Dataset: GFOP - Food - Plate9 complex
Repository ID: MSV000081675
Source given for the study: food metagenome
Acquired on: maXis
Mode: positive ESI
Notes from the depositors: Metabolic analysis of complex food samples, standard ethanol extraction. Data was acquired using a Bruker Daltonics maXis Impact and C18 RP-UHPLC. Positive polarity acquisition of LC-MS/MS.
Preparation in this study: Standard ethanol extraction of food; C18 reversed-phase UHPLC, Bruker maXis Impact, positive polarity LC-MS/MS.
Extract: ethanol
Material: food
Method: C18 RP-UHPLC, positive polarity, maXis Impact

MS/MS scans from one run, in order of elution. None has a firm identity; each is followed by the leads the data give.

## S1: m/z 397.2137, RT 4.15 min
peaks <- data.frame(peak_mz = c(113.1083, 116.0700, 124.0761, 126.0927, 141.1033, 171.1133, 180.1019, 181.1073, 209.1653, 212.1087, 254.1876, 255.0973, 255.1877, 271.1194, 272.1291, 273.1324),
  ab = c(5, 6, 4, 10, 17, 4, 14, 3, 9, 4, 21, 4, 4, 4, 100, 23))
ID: Low-mass fragments fit 141.1033 C7H13N2O+, 126.0927 C7H12NO+.

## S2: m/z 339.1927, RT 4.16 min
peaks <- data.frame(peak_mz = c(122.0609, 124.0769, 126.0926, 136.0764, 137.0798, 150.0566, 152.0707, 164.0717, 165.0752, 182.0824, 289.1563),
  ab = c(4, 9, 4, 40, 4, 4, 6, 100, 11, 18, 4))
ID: Tentative formulas, best first: C17H27N2O5+ (score 0.70, explains 78%). Under C17H27N2O5+: fragments: 289.1563 C16H21N2O3+, 182.0824 C9H12NO3+, 164.0717 C9H10NO2+, 152.0707 C8H10NO2+, 136.0764 C8H10NO+, 126.0926 C7H12NO+, 124.0769 C7H10NO+.

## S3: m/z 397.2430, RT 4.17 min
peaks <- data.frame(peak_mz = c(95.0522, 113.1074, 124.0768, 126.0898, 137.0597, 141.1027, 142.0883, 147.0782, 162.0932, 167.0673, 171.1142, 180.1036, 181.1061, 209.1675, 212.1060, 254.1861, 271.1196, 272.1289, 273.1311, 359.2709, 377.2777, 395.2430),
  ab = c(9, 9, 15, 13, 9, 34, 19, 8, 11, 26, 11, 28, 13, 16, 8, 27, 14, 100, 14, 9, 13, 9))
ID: Low-mass fragments fit 124.0768 C7H10NO+, 113.1074 C6H13N2+.

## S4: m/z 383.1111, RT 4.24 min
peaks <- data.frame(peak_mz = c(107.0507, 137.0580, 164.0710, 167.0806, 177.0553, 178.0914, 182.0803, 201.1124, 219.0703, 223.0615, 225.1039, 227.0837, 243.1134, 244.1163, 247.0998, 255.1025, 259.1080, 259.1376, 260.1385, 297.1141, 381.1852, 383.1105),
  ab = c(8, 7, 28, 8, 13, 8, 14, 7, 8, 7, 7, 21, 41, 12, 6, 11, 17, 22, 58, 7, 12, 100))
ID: Ion formula C19H20NaO7+; adduct and structure open. Another ion of the same compound would help confirm this.

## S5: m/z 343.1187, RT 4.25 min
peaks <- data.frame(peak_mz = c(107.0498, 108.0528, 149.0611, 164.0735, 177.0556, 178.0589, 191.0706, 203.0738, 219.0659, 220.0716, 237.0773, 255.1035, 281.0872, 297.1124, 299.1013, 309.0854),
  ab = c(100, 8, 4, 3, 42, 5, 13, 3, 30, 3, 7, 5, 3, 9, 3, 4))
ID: C19H19O6+; most likely C19H18O6 as [M+H]+. No structure assigned. (p = 0.84).
Annotated peaks: 107.0498 = C7H7O+; 149.0611 = C9H9O2+; 177.0556 = C10H9O3+; 191.0706 = C11H11O3+; 219.0659 = C12H11O4+; 237.0773 = C12H13O5+; 255.1035 = C16H15O3+ loss of C3H4O3; 297.1124 = C18H17O4+ loss of CH2O2

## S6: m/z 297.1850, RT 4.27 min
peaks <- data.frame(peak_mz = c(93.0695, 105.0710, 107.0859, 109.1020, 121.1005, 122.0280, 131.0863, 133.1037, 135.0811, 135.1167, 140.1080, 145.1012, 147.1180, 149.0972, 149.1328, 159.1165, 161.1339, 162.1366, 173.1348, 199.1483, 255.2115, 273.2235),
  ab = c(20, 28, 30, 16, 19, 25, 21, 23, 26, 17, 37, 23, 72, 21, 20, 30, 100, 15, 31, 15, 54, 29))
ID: Tentative composition C20H25O2+. (p = 0.84).
Candidates for C20H24O2 [M+H]+, with the chance of each: Exemestane, C=C1CC2C(CCC3(C)C(=O)CCC23)C2(C)C=CC(=O)C=C12: 31%; none of these: 69%
Annotated peaks: 93.0695 = C7H9+; 105.0710 = C8H9+; 107.0859 = C8H11+; 109.1020 = C8H13+; 131.0863 = C10H11+; 135.0811 = C9H11O+; 135.1167 = C10H15+; 145.1012 = C11H13+; 147.1180 = C11H15+; 149.0972 = C10H13O+; 149.1328 = C11H17+; 161.1339 = C12H17+; 199.1483 = C15H19+ loss of C5H6O2

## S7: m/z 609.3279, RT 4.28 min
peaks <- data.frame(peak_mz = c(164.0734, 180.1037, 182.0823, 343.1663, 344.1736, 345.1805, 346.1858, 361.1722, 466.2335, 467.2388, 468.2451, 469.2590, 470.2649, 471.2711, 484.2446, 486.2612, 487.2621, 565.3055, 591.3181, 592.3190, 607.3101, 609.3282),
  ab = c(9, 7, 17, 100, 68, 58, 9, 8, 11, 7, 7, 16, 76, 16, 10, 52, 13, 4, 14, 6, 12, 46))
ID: Tentative composition C33H45N4O7+. (p = 0.59).
Annotated peaks: 180.1037 = C10H14NO2+; 182.0823 = C9H12NO3+; 343.1663 = C19H23N2O4+; 344.1736 = C16H26NO7+; 361.1722 = C14H25N4O7+; 469.2590 = C28H37O6+; 484.2446 = C26H34N3O6+; 486.2612 = C26H36N3O6+; 565.3055 = C31H41N4O6+ loss of C2H4O; 591.3181 = C33H43N4O6+ loss of H2O; 609.3282 = C33H45N4O7+ precursor

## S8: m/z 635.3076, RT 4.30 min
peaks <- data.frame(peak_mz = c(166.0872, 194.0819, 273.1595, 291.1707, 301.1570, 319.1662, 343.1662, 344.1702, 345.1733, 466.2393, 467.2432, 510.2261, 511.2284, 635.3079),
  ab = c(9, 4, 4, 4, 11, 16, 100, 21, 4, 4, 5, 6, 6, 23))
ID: Tentative composition C34H43N4O8+. (p = 0.71).
Annotated peaks: 166.0872 = C9H12NO2+; 301.1570 = C17H21N2O3+; 319.1662 = C17H23N2O4+; 343.1662 = C19H23N2O4+; 510.2261 = C27H32N3O7+; 511.2284 = C31H31N2O5+; 635.3079 = C34H43N4O8+ precursor

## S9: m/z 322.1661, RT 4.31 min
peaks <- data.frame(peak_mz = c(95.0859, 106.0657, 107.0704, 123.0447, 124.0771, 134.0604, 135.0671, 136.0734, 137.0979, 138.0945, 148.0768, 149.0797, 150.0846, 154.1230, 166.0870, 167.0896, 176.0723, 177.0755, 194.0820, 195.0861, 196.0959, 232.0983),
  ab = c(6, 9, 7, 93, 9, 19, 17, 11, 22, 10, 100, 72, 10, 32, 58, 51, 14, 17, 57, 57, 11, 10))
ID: C17H24NO5+; most likely C17H23NO5 as [M+H]+. No structure assigned. (p = 0.82).
Annotated peaks: 95.0859 = C7H11+; 106.0657 = C7H8N+; 107.0704 = C4H11O3+; 123.0447 = C7H7O2+; 124.0771 = C7H10NO+; 134.0604 = C8H8NO+; 137.0979 = C9H13O+; 148.0768 = C9H10NO+; 154.1230 = C9H16NO+; 166.0870 = C9H12NO2+; 176.0723 = C10H10NO2+; 194.0820 = C10H12NO3+; 232.0983 = C13H14NO3+ loss of C4H10O2

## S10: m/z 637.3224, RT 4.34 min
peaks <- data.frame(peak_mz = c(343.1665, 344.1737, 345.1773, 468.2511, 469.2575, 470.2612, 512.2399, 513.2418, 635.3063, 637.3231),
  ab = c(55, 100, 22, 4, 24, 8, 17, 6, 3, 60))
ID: Tentative formulas, best first: C28H49N2O14+ (score 0.09, explains 100%).

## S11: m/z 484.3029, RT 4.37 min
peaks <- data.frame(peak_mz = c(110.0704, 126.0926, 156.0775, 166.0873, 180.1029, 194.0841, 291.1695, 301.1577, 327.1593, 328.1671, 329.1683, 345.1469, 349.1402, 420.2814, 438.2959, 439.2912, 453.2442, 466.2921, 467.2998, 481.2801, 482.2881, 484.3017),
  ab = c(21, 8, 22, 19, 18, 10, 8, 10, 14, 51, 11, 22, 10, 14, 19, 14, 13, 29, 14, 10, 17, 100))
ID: Precursor loses H2O to 466.2921. Low-mass fragments fit 156.0775 C6H10N3O2+, 126.0926 C7H12NO+.

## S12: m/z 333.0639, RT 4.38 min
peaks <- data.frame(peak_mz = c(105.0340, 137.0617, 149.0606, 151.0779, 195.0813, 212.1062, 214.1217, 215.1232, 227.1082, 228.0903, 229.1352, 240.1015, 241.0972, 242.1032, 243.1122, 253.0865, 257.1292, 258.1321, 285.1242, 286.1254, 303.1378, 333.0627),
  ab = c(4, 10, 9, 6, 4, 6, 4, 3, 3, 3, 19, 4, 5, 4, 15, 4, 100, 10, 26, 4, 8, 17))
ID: Ion formula C12H14N4NaO4S+; adduct and structure open. Another ion of the same compound would help confirm this. Much of the strong signal is not assigned to this ion.

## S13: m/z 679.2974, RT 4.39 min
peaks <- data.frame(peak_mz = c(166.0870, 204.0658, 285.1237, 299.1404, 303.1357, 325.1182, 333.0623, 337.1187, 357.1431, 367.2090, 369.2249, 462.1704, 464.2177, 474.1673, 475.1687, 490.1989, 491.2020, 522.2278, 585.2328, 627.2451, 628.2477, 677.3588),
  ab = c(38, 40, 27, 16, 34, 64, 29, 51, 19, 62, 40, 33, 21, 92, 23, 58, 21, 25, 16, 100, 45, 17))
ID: C35H43N4O10+; most likely C35H42N4O10 as [M+H]+. No structure assigned. Class: Tetrapyrroles and derivatives. (p = 0.83).
Candidates for C35H42N4O10 [M+H]+, with the chance of each: Hv-NCC-1, COC(=O)C1C(=O)c2c([nH]c(Cc3[nH]c(C=O)c(C)c3CCO)c2C)C1c1[nH]c(CC2NC(=O)C(C(O)CO)=C2C)c(C)c1CCC(=O)O: 50%; none of these: 50%
Annotated peaks: 166.0870 = C9H12NO2+; 204.0658 = C11H10NO3+; 285.1237 = C16H17N2O3+; 299.1404 = C17H19N2O3+; 303.1357 = C16H19N2O4+; 337.1187 = C19H17N2O4+; 357.1431 = C14H21N4O7+; 462.1704 = C25H24N3O6+; 464.2177 = C23H32N2O8+•; 474.1673 = C26H24N3O6+; 490.1989 = C27H28N3O6+; 585.2328 = C29H35N3O10+•

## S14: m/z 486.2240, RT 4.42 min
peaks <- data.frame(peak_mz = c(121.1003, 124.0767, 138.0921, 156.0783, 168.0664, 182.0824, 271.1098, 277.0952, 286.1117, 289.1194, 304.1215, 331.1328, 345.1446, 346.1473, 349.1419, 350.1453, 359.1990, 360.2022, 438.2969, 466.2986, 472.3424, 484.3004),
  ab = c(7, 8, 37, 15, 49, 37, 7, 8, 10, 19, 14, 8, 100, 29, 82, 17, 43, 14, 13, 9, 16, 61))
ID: Low-mass fragments fit 124.0767 C7H10NO+.

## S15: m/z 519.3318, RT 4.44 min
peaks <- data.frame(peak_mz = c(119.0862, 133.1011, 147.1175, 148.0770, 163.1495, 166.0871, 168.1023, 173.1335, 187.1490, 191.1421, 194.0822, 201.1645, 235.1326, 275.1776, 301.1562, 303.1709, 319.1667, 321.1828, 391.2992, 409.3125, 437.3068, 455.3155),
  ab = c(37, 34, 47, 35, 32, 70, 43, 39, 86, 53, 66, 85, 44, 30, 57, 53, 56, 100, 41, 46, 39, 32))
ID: Precursor loses CH2O2 + H2O to 455.3155. Low-mass fragments fit 173.1335 C13H17+, 163.1495 C12H19+, 147.1175 C11H15+, 133.1011 C10H13+, 119.0862 C9H11+.

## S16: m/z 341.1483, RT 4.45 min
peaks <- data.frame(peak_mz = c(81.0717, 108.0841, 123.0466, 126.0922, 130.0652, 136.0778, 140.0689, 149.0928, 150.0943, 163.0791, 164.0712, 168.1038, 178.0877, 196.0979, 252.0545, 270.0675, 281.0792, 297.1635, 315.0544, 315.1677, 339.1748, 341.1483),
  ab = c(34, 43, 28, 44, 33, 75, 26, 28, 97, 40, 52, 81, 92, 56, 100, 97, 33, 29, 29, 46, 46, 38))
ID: Ion formula C17H22N2NaO4+; adduct and structure open. Another ion of the same compound would help confirm this. Much of the strong signal is not assigned to this ion.

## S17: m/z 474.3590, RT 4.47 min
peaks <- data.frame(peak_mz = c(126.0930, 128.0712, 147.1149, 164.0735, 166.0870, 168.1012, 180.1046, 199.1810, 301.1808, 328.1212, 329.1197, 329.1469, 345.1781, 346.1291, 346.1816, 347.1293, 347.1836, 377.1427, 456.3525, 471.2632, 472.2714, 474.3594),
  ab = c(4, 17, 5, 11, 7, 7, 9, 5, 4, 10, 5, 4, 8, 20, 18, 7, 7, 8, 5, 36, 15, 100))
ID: Tentative composition C29H48NO4+.

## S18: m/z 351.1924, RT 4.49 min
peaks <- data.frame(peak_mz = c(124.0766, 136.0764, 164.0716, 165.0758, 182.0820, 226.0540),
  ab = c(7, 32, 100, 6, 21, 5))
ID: Tentative formulas, best first: C18H27N2O5+ (score 0.54, explains 72%). Under C18H27N2O5+: main product ions: 182.0820 C9H12NO3+, 164.0716 C9H10NO2+, 136.0764 C8H10NO+, 124.0766 C7H10NO+.

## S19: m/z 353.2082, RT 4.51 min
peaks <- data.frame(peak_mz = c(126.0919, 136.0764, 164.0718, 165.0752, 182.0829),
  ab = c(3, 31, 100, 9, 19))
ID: Tentative composition C18H29N2O5+. (p = 0.71).
Annotated peaks: 136.0764 = C8H10NO+; 164.0718 = C9H10NO2+; 182.0829 = C9H12NO3+

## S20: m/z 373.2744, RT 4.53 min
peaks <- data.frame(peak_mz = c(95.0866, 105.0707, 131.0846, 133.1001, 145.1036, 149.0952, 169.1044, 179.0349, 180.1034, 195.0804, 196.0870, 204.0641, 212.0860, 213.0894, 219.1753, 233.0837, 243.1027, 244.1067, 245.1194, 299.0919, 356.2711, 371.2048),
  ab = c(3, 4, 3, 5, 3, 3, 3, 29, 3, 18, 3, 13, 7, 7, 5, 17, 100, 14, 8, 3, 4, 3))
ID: Tentative composition C24H37O3+. Much of the strong signal is not assigned to this ion.

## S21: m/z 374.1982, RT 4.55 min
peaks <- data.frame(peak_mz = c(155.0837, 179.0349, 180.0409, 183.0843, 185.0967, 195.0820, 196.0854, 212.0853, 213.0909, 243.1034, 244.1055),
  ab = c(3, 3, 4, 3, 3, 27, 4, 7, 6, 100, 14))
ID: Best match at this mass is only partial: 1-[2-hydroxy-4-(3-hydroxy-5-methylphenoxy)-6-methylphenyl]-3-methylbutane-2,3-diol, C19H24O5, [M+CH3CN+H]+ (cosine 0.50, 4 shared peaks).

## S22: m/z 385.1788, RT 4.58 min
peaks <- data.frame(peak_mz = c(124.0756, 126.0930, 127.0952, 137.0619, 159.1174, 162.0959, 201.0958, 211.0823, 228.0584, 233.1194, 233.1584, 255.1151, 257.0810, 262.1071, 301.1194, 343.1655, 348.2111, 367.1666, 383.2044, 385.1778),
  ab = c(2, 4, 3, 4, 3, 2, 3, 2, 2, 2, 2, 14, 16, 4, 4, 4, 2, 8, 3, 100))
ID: Low-mass fragments fit 159.1174 C12H15+, 126.0930 C7H12NO+.
